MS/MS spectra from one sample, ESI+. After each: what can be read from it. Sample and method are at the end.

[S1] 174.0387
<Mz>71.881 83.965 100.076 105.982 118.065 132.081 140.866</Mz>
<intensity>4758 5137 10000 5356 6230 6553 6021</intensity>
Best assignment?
Composition C5H5N5NaO+; not identified further. Another ion of the same compound would help confirm this. Much of the strong signal is not assigned to this ion. Elutes at 244 s. Collision energy 35.

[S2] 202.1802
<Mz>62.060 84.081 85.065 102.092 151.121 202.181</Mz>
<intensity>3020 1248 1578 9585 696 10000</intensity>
<label>"C2H8NO+" "C5H10N+" "C5H9O+" "C5H12NO+" "" "C11H24NO2+ precursor"</label>
What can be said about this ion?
[M+H]+ of C11H23NO2; best candidate, uncertain: 4-Hydroxy-1-(2-hydroxyethyl)-2,2,6,6-tetramethylpiperidine, CC1(C)CC(O)CC(C)(C)N1CCO. (p = 0.67). Elutes at 245 s. Collision energy 35.
Possible structures for C11H23NO2 [M+H]+ (probability): 4-Hydroxy-1-(2-hydroxyethyl)-2,2,6,6-tetramethylpiperidine, CC1(C)CC(O)CC(C)(C)N1CCO (67%); 1-(2-hydroxyethyl)-2,2,5,6-tetramethylpiperidin-4-ol, CC1C(O)CC(C)(C)N(CCO)C1C (4%); something else (29%)

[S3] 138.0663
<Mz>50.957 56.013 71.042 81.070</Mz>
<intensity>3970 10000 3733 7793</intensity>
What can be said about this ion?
Composition C6H8N3O+; not identified further. Much of the strong signal is not assigned to this ion. Elutes at 245 s. Collision energy 35.

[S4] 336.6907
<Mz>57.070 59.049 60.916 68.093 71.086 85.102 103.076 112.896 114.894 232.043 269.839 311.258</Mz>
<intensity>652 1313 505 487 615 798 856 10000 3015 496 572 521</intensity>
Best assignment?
Reads as inorganic or metal-containing ion. (p = 0.80). Elutes at 245 s. Collision energy 35.

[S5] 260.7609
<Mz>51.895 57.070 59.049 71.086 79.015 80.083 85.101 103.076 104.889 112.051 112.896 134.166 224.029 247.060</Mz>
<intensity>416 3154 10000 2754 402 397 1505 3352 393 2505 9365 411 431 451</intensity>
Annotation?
Unassigned. The spectrum may be mixed. Elutes at 245 s. Collision energy 35.

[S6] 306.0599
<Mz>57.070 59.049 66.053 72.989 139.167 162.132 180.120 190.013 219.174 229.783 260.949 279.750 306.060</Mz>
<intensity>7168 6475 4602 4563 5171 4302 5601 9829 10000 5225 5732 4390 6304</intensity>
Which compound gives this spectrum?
Composition C10H13KN5O4+; not identified further. Another ion of the same compound would help confirm this. Much of the strong signal is not assigned to this ion. Elutes at 245 s. Collision energy 35.

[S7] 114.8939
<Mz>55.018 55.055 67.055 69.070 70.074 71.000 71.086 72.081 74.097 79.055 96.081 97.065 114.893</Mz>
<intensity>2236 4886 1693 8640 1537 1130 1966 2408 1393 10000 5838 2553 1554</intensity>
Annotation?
Unassigned. Elutes at 246 s. Collision energy 35.

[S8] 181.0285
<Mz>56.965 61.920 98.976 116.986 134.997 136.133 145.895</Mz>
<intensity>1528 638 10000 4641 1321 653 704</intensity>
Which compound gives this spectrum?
Reads as inorganic or metal-containing ion. (p = 0.80). Elutes at 246 s. Collision energy 35.

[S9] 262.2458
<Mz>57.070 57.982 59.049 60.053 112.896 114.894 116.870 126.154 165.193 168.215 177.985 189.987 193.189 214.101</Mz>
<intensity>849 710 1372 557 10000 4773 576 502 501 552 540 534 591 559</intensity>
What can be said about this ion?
Composition C15H33O3+; not identified further. What was isolated is the M+1 isotope of that ion. The spectrum may be mixed. Elutes at 246 s. Collision energy 35.

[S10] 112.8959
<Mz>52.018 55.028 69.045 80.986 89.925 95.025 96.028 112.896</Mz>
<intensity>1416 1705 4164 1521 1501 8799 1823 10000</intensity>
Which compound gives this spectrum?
No confident match or formula. Elutes at 247 s. Collision energy 35.

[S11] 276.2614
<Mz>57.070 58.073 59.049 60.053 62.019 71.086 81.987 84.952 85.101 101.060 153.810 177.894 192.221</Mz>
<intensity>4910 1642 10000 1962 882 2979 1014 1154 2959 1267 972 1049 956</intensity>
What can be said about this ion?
Likely formula C16H34O3 ([M+H]+, ion C16H35O3+). What was isolated is the M+1 isotope of that ion. (p = 0.92). Elutes at 247 s. Collision energy 35.

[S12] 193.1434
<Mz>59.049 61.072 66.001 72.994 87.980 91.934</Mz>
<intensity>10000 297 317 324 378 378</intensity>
<label>"C3H7O+" "" "" "" "" ""</label>
Best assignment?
Best ion formula, uncertain: C9H21O4+. (p = 0.87). Elutes at 247 s. Collision energy 35.

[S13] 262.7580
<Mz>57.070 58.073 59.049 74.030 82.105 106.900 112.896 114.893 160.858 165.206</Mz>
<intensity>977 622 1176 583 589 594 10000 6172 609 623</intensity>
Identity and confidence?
Not annotated. Elutes at 247 s. Collision energy 35.

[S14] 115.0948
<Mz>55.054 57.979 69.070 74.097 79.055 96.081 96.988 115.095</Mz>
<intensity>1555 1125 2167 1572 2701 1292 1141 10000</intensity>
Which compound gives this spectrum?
[M+H]+ of C6H11NO; best candidate, uncertain: Caprolactam, OC1=NCCCCC1. What was isolated is the M+1 isotope of that ion. (p = 0.67) The spectrum may be mixed. Elutes at 247 s. Collision energy 35.

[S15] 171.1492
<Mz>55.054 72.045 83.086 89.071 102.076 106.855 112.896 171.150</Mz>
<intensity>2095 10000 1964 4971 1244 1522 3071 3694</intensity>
<label>"C4H7+" "C3H6NO+ (loss of C6H13N)" "C6H11+ (loss of C3H8N2O)" "C3H9N2O+ (loss of C6H10)" "" "" "" "C9H19N2O+ precursor"</label>
Best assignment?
[M+H]+ of C9H18N2O; best candidate, uncertain: 3-Cyclohexyl-1,1-dimethylurea, CN(C)C(=O)NC1CCCCC1. (p = 0.59). Elutes at 248 s. Collision energy 35.
Possible structures for C9H18N2O [M+H]+ (probability): 3-Cyclohexyl-1,1-dimethylurea, CN(C)C(=O)NC1CCCCC1 (59%); N,N,4,4,6-pentamethyl-5,6-dihydro-1,3-oxazin-2-amine, CC1CC(C)(C)N=C(N(C)C)O1 (5%); something else (36%)

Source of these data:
Species: Vibrio cholerae
Mass spectrometer: Thermo Fusion Orbitrap
Study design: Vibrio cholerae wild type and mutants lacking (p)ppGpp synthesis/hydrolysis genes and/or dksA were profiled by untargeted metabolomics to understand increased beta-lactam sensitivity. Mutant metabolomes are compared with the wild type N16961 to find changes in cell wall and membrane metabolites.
Method: hilic pos
Strain: N16961 background
Material: bacterial cells
Dataset: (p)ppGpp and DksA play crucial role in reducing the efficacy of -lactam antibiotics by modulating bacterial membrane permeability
